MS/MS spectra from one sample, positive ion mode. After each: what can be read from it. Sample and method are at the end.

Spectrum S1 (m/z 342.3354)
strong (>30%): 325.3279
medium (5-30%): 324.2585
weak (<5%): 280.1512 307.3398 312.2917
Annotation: Ion formula probably C21H44NO2+. Some main peaks are unassigned, so the spectrum may be mixed. tR 2539 s.

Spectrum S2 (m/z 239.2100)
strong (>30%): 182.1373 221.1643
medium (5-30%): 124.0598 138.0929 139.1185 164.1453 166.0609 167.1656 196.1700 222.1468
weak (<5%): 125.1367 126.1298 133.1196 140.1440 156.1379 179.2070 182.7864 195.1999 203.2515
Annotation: Ion formula C14H27N2O+; adduct and structure open. A better scan would help confirm this. Some main peaks are unassigned, so the spectrum may be mixed. tR 2509 s.

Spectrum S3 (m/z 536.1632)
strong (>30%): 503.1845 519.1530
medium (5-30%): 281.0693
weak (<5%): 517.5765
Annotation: Likely siloxane background ion. A better scan would help confirm this. Estimated probability 0.93. tR 2487 s.

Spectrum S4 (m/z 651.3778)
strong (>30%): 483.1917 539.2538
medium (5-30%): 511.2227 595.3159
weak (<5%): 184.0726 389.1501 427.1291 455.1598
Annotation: Losses from the precursor: C4H8 to 595.3159. Tentative formulas, best first: C39H56O6P+, score 0.53. Top candidate: [M+H]+ of C39H55O6P. Under C39H56O6P+: fragments: 595.3159 C35H48O6P+, 539.2538 C31H40O6P+, 511.2227 C29H36O6P+, 483.1917 C27H32O6P+, 455.1598 C25H28O6P+, 427.1291 C23H24O6P+. tR 2492 s.

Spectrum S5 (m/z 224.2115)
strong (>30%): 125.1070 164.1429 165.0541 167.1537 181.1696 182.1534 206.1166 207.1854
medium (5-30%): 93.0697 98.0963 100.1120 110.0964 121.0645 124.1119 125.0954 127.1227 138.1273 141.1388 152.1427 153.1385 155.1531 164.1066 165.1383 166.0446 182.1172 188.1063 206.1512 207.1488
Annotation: Ion formula probably C13H26N3+. This spectrum alone may not be enough to confirm it. Estimated probability 0.79. tR 2541 s.
Peak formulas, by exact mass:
- 93.0697 C7H9+ loss of C6H17N3
- 98.0963 C6H12N+ loss of C7H14N2
- 100.1120 C6H14N+ loss of C7H12N2
- 110.0964 C7H12N+ loss of C6H14N2
- 124.1119 C8H14N+ loss of C5H12N2
- 125.1070 C7H13N2+ loss of C6H13N
- 127.1227 C7H15N2+ loss of C6H11N
- 138.1273 C9H16N+ loss of C4H10N2
- 141.1388 C8H17N2+ loss of C5H9N
- 152.1427 C10H18N+ loss of C3H8N2
- 153.1385 C9H17N2+ loss of C4H9N
- 155.1531 C9H19N2+ loss of C4H7N
- 164.1429 C11H18N+ loss of C2H8N2
- 165.1383 C10H17N2+ loss of C3H9N
- 167.1537 C10H19N2+ loss of C3H7N
- 181.1696 C11H21N2+ loss of C2H5N
- 207.1854 C13H23N2+ loss of NH3

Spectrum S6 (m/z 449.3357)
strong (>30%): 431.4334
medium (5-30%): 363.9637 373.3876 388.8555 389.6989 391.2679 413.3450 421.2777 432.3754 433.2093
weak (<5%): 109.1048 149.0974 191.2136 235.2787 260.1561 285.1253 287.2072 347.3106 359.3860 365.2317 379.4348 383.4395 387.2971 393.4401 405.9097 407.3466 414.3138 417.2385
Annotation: Ion formula probably C26H45N2O4+. A better scan would help confirm this. Some main peaks are unassigned, so the spectrum may be mixed. tR 2448 s.

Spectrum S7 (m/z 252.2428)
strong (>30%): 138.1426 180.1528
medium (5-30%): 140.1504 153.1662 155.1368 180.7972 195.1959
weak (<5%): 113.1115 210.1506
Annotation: Ion formula C15H30N3+; adduct and structure open. A better scan would help confirm this. Some main peaks are unassigned, so the spectrum may be mixed. tR 2499 s.

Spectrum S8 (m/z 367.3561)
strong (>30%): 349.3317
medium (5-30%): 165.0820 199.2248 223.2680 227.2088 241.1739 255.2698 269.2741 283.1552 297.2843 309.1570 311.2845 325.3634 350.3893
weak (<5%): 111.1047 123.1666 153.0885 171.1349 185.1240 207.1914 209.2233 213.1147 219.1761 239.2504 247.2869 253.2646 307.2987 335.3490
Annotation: Ion formula probably C24H47O2+. Some main peaks are unassigned, so the spectrum may be mixed. tR 2526 s.

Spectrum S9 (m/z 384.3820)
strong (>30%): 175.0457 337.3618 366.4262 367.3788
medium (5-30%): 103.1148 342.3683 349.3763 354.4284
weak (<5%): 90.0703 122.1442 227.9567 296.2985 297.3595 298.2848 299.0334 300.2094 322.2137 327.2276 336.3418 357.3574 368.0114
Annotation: Ion formula probably C24H50NO2+. Some main peaks are unassigned, so the spectrum may be mixed. tR 2538 s.

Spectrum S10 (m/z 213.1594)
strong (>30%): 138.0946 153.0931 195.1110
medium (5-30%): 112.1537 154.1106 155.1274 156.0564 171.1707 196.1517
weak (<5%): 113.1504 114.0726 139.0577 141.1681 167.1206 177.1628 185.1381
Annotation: Ion formula C11H21N2O2+; adduct and structure open. A better scan would help confirm this. Some main peaks are unassigned, so the spectrum may be mixed. tR 2517 s.

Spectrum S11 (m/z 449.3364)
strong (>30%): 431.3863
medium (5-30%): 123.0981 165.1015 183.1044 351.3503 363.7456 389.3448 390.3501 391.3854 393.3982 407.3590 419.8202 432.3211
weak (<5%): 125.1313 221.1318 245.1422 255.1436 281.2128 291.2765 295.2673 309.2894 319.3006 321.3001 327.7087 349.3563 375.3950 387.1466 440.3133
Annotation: Ion formula probably C26H45N2O4+. A better scan would help confirm this. Some main peaks are unassigned, so the spectrum may be mixed. tR 2513 s.

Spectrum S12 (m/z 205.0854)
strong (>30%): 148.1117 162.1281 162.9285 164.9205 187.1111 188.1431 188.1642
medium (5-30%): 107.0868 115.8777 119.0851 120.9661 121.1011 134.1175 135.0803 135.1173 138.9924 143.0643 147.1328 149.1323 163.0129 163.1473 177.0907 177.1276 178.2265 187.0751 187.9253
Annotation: Ion formula probably C12H13O3+. This spectrum alone may not be enough to confirm it. tR 2489 s.

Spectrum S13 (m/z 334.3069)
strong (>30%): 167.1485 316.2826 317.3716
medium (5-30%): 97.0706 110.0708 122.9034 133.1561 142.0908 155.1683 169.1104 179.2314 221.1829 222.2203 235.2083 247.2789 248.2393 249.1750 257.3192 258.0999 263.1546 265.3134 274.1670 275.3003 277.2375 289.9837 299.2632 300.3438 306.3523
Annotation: Small ions: 110.0708 C5H8N3+. tR 2457 s.

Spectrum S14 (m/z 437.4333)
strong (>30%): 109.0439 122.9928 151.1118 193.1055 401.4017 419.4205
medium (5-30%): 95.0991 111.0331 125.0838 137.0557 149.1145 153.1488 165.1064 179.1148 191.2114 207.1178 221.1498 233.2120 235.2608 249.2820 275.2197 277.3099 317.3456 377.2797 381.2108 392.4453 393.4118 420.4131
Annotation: Ion formula C29H57O2+; adduct and structure open. A better scan would help confirm this. Some main peaks are unassigned, so the spectrum may be mixed. tR 2465 s.

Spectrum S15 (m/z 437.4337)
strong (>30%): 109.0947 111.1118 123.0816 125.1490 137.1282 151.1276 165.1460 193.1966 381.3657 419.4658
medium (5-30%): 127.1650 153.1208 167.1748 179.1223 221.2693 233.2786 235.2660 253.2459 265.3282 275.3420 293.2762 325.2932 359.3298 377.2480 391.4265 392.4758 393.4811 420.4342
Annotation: Ion formula C29H57O2+; adduct and structure open. A better scan would help confirm this. Some main peaks are unassigned, so the spectrum may be mixed. tR 2531 s.

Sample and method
Source: Homo sapiens
Mass spectrometer: LTQ Orbitrap Velos
Preparation in this study: MPLEx chloroform/methanol extraction; lipid (organic) phase analysed by LC-MS/MS on LTQ Orbitrap Velos, positive mode, HSS T3 column.
Treatment: mock infection
Extract: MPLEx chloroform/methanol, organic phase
Time: 48 h
Method: lipidomics, positive mode, LTQ Orbitrap Velos, HSS T3 column
Material: primary human airway epithelial cells
Data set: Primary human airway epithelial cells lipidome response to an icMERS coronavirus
